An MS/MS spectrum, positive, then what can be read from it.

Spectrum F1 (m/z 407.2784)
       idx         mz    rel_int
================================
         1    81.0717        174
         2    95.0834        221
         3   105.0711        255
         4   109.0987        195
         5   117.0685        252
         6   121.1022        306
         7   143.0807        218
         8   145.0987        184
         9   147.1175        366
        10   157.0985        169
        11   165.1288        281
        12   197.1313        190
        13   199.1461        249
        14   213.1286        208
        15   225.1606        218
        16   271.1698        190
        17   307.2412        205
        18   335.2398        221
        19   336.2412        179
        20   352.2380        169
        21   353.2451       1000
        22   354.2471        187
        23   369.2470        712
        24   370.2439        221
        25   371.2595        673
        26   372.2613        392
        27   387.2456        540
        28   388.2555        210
The ion is C24H39O5+. Some main peaks are unassigned, so the spectrum may be mixed. RT 171 s.

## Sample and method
Organism: Homo sapiens
Acquired on: maXis
Preparation in this study: Fecal extracts analysed by untargeted LC-MS/MS on a Bruker maXis qTOF mass spectrometer.
Material: feces
Plant types per week: fewer than 5
Method: maXis qTOF LC-MS/MS
Title: Feature-Based Molecular Networking Workshop - American Gut subset with metadata for plant consumption
